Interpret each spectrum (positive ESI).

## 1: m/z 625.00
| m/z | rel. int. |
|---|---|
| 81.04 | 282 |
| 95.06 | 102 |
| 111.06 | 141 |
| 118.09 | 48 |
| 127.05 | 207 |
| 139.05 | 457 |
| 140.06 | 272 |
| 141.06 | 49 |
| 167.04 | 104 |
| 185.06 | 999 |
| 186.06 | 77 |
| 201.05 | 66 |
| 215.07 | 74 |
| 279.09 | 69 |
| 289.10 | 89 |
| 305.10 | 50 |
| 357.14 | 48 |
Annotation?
Likely inorganic or metal-containing ion. A better scan would help confirm this. Elutes at 26 s.

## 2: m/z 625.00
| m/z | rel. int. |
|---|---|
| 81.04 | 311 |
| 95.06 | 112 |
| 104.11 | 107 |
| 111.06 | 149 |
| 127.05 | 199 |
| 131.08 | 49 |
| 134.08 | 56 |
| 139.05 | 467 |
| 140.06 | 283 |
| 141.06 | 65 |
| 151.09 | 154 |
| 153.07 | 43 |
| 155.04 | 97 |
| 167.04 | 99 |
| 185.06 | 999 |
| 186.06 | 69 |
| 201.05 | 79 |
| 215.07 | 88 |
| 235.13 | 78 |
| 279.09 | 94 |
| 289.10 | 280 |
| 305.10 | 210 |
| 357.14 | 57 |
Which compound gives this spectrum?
Likely inorganic or metal-containing ion. A better scan would help confirm this. Elutes at 26 s.

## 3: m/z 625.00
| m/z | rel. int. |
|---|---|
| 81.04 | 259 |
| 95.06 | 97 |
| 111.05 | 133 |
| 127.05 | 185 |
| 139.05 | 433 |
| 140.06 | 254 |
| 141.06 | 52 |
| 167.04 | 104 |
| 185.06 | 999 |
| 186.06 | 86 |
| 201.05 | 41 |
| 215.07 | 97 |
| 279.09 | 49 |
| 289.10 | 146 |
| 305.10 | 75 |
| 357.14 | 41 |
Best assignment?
Likely inorganic or metal-containing ion. A better scan would help confirm this. Elutes at 26 s.

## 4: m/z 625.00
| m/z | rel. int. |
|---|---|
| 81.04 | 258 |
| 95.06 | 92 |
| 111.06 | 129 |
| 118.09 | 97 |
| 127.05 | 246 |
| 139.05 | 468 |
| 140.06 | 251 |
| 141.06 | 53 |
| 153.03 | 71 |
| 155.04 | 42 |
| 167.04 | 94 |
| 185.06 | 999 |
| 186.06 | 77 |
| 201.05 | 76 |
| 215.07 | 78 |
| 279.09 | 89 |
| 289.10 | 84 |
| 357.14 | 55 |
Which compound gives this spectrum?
Likely inorganic or metal-containing ion. A better scan would help confirm this. Elutes at 26 s.

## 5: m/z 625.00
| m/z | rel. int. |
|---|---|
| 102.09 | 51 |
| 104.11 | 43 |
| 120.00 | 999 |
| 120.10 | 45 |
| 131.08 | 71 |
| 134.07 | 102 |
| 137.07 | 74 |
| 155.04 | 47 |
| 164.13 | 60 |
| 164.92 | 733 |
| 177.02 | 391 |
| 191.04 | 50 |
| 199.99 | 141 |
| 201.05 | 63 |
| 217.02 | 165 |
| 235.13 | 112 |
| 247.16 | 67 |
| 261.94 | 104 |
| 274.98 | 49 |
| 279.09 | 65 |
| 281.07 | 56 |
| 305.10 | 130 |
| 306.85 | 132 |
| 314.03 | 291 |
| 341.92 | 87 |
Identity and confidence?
Likely inorganic or metal-containing ion. A better scan would help confirm this. Elutes at 25 s.

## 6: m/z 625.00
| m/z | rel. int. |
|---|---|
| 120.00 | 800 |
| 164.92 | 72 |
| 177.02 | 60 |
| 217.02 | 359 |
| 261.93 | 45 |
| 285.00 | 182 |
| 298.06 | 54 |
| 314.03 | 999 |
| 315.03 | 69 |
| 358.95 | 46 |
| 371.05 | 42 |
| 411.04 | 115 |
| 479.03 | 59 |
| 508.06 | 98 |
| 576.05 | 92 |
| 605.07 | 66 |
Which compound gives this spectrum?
Likely inorganic or metal-containing ion. A better scan would help confirm this. Elutes at 25 s.

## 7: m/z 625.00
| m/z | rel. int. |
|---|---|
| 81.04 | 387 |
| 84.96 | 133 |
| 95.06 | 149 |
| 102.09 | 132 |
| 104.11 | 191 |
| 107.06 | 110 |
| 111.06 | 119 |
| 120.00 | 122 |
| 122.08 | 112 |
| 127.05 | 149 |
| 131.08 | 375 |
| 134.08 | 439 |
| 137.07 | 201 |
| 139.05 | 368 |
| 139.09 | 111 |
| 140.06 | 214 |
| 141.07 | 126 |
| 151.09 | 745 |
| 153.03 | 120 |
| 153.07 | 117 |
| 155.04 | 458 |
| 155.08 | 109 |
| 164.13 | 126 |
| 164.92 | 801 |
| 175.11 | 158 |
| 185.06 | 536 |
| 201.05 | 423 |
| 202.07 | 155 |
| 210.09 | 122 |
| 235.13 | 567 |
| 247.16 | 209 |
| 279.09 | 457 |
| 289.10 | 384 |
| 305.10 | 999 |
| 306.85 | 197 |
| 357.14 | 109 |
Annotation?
Likely inorganic or metal-containing ion. A better scan would help confirm this. Elutes at 25 s.

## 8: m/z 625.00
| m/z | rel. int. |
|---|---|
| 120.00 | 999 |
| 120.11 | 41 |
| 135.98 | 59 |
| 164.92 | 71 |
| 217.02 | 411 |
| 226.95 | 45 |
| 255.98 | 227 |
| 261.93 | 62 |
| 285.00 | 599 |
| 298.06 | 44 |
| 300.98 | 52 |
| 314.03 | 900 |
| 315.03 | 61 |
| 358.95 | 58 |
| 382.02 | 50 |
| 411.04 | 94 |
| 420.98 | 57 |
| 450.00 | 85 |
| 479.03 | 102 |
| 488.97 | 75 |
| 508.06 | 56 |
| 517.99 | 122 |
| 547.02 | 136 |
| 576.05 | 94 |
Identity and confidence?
Likely inorganic or metal-containing ion. A better scan would help confirm this. Elutes at 25 s.

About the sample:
Run type: blank
Method: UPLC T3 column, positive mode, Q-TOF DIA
Data set: CoverCrop RootExudates LCMS/MS DIA
MassIVE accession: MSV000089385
